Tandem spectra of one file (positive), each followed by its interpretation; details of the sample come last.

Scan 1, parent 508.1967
Ion at 192.1163, int. 0.177 C12H15FN+
Ion at 332.1646, int. 1.000 C19H23FNO3+
Ion at 333.1669, int. 0.194
Ion at 508.1937, int. 0.065 precursor
Call: Likely formula C25H30FNO9 ([M+H]+, ion C25H31FNO9+). Estimated probability 0.89. Elutes at 3.2 min.
Structure candidates for C25H30FNO9 [M+H]+, most likely first: COc1cc(OCC2CNCCC2c2ccc(F)cc2)ccc1OC1OC(C(=O)O)C(O)C(O)C1O 0.15 | COc1cc(OC2OC(C(=O)O)C(O)C(O)C2O)ccc1OCC1CNCCC1c1ccc(F)cc1 (in silico) 0.05 | COc1ccc(OCC2CNCCC2c2ccc(F)cc2)cc1OC1OC(C(=O)O)C(O)C(O)C1O (in silico) 0.03 | something else 0.77

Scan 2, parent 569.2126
Ion at 166.0883, int. 0.075
Ion at 184.0737, int. 0.052
Ion at 192.0978, int. 0.072
Ion at 196.0770, int. 0.057
Ion at 210.1110, int. 0.470 C11H16NO3+
Ion at 211.1144, int. 0.052
Ion at 222.0898, int. 0.171 C15H12NO+
Ion at 223.0968, int. 0.053
Ion at 283.1410, int. 0.079 C17H19N2O2+
Ion at 393.1799, int. 1.000 C23H25N2O4+
Ion at 394.1783, int. 0.281 C27H24NO2+
Call: [M+H]+ of C29H32N2O10; a weak lead is O=C(O)C1OC(Oc2ccccc2OCCNCC(O)COc2cccc3[nH]c4ccccc4c23)C(O)C(O)C1O or something close to it. Estimated probability 0.50. Elutes at 3.8 min.
Structure candidates for C29H32N2O10 [M+H]+, most likely first: O=C(O)C1OC(Oc2ccccc2OCCNCC(O)COc2cccc3[nH]c4ccccc4c23)C(O)C(O)C1O 0.31 | O=C(O)C1OC(OC(CNCCOc2ccccc2O)COc2cccc3[nH]c4ccccc4c23)C(O)C(O)C1O (in silico) 0.04 | O=C(O)C1OC(n2c3ccccc3c3c(OCC(O)CNCCOc4ccccc4O)cccc32)C(O)C(O)C1O (in silico) 0.03 | something else 0.62

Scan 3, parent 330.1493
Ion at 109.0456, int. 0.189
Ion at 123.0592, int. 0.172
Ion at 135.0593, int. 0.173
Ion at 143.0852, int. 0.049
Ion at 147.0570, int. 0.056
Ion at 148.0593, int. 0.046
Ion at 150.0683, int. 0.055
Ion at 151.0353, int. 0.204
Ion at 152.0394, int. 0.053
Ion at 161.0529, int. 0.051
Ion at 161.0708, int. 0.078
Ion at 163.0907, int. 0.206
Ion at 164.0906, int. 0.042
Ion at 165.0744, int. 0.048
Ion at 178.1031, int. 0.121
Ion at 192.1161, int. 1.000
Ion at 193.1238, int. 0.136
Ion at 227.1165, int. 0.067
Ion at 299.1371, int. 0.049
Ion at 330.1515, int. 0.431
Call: Formula: undetermined. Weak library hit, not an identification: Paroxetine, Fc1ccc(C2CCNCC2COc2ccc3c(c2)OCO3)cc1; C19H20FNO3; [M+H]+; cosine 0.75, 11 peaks. Elutes at 4.4 min.

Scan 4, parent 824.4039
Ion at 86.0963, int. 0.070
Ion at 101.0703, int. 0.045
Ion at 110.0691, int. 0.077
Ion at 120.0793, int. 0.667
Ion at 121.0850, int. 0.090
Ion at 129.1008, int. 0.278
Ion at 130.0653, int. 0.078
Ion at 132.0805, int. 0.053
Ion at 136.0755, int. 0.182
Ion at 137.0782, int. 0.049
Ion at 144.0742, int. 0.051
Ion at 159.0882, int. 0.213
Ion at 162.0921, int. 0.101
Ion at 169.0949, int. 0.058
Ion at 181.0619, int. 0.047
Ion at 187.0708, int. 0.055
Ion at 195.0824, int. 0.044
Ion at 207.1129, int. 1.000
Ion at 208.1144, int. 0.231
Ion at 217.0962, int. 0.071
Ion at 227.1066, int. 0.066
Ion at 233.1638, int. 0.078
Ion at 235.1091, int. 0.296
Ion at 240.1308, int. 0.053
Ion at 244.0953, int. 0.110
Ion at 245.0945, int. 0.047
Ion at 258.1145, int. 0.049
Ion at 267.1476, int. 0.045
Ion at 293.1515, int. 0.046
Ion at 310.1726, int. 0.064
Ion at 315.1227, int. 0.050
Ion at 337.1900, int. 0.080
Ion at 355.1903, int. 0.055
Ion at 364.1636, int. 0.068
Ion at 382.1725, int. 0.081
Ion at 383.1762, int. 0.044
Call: Small ions: 136.0755 C8H10NO+, 132.0805 C9H10N+, 120.0793 C8H10N+, 86.0963 C5H12N+. Commonly read as 136.0755 (tyrosine immonium), 120.0793 (phenylalanine immonium), though other structures fit. Formula: undetermined. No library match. Elutes at 4.9 min.

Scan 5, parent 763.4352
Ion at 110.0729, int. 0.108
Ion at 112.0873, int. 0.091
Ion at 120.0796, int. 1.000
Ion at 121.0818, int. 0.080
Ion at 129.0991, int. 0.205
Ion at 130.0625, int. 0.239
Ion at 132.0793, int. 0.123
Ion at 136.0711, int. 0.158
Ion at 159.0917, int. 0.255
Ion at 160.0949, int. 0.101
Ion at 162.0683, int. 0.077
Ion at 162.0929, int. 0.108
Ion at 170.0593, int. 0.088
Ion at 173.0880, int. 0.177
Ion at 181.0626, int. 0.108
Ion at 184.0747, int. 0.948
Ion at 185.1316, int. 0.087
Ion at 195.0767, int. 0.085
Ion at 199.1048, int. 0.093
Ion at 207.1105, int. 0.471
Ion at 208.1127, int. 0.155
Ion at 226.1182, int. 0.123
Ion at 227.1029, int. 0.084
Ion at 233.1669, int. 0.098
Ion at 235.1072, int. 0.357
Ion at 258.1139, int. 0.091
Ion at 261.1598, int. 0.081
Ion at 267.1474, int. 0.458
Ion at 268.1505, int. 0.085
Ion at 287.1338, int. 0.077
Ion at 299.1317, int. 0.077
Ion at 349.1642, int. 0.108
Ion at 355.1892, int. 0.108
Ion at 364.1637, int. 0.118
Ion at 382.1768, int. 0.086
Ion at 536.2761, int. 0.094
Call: Small ions: 132.0793 C9H10N+, 120.0796 C8H10N+. Commonly read as 120.0796 (phenylalanine immonium), though other structures fit. Formula: undetermined. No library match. Elutes at 4.9 min.

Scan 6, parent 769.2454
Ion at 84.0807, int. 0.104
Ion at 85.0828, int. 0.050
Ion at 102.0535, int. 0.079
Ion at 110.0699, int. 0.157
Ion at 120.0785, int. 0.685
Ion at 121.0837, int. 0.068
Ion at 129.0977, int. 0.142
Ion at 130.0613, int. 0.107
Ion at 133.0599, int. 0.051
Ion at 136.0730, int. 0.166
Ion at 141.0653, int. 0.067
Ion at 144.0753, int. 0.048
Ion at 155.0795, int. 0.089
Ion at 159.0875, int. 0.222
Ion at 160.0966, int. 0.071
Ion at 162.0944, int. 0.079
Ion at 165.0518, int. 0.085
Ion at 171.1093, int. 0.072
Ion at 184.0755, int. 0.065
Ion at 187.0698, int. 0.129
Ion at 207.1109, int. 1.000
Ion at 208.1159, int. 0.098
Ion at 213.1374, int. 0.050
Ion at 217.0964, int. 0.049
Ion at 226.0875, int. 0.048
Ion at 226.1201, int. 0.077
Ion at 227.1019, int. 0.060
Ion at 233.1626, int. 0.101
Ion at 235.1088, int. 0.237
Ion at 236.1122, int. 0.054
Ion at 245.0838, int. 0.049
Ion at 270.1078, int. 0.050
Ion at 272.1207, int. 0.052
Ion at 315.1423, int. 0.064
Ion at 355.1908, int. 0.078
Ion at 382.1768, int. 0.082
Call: Small ions: 160.0966 C7H14NO3+, 110.0699 C5H8N3+, 102.0535 C4H8NO2+, 84.0807 C5H10N+. Commonly read as 110.0699 (histidine immonium), though other structures fit. Formula: undetermined. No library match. Elutes at 5.2 min.

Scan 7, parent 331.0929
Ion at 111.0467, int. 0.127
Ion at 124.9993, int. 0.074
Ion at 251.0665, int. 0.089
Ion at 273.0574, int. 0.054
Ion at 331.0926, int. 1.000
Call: Tentative composition C19H16NaO4+. Elutes at 5.3 min.

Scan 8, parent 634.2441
Ion at 147.0770, int. 0.098
Ion at 163.0375, int. 1.000 C9H7O3+
Ion at 164.0413, int. 0.104
Ion at 251.0685, int. 0.617 C16H11O3+
Ion at 252.0707, int. 0.140
Ion at 255.1109, int. 0.071
Ion at 291.0967, int. 0.059
Ion at 299.1375, int. 0.395
Ion at 300.1409, int. 0.117
Ion at 309.1113, int. 0.876 C19H17O4+
Ion at 310.0875, int. 0.044
Ion at 310.1147, int. 0.165
Ion at 331.0900, int. 0.194
Ion at 335.1328, int. 0.043
Ion at 399.1619, int. 0.044
Ion at 427.1510, int. 0.061 C27H23O5+
Ion at 459.3407, int. 0.044
Call: Likely formula C19H16O4 ([2M+NH4]+, ion C38H36NO8+). Another ion of the same compound would help confirm this. Estimated probability 0.85. Elutes at 5.3 min.

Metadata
Species: Homo sapiens
Instrument: maXis
Study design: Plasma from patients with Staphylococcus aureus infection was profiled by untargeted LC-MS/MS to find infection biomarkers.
Sample: material: plasma
Title: S aureus infection biomarkers
